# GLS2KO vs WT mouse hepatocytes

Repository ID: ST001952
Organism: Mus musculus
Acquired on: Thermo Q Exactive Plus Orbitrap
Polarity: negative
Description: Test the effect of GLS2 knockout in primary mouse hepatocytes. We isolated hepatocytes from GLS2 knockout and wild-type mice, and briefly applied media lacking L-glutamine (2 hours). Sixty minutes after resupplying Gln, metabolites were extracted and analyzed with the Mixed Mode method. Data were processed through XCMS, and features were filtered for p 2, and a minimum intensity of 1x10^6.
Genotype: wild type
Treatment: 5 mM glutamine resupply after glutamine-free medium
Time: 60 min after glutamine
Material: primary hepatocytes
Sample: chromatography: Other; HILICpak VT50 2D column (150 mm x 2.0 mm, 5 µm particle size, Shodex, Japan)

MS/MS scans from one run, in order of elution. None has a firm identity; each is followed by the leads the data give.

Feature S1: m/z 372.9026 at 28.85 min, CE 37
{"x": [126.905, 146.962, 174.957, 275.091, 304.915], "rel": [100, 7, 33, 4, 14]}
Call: Reads as inorganic or metal-containing ion. Confidence 0.80. The spectrum may be mixed.

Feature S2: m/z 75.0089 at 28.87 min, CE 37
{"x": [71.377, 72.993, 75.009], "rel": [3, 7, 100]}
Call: Best ion formula, uncertain: C2H3O3-. May be an in-source fragment.

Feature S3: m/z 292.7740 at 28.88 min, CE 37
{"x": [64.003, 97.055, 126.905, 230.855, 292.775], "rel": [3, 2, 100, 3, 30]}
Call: Reads as inorganic or metal-containing ion. Confidence 0.65.

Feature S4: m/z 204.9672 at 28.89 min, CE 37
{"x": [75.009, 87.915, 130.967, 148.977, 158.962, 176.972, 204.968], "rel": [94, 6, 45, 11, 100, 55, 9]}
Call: Reads as inorganic or metal-containing ion. Confidence 0.80.

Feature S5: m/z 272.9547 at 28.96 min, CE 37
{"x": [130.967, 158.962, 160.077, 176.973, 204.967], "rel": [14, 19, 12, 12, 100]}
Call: Reads as inorganic or metal-containing ion. Confidence 0.65.

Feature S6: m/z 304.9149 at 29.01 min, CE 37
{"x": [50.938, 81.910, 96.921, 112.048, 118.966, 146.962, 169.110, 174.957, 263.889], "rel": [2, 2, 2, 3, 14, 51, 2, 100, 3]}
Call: Reads as inorganic or metal-containing ion. Confidence 0.80.

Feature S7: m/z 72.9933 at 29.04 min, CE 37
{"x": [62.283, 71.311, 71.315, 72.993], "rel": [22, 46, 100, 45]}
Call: Best ion formula, uncertain: C2HO3-. May be an in-source fragment. Much of the strong signal is not assigned to this ion.

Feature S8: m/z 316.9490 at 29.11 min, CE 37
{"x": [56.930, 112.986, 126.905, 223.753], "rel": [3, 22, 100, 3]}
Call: Reads as inorganic or metal-containing ion. Confidence 0.65. The spectrum may be mixed.

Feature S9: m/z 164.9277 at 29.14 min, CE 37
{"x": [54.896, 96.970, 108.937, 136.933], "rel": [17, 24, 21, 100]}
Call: Reads as inorganic or metal-containing ion. Confidence 0.80.

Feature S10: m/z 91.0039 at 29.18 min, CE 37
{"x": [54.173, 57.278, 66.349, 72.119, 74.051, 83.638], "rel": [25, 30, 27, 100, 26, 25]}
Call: Best ion formula, uncertain: C2H3O4-. This ion alone may not settle the call. Much of the strong signal is not assigned to this ion.

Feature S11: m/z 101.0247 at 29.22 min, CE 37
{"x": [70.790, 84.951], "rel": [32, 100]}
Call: Best ion formula, uncertain: C4H5O3-. This ion alone may not settle the call. The spectrum may be mixed.

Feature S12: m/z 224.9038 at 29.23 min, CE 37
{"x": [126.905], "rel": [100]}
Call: Reads as inorganic or metal-containing ion. Confidence 0.65.

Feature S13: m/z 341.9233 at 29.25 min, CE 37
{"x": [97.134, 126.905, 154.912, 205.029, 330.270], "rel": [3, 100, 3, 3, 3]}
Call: Reads as inorganic or metal-containing ion. Confidence 0.65.

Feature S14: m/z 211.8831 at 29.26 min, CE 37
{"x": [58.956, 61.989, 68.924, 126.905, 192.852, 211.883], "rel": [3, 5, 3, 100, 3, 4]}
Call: Reads as inorganic or metal-containing ion. Confidence 0.65.

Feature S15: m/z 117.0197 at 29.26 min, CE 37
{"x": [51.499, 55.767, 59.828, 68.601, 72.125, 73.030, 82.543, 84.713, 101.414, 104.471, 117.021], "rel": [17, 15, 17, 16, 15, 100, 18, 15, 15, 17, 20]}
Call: Composition C4H5O4-; not identified further. A better scan would help confirm this. Much of the strong signal is not assigned to this ion.
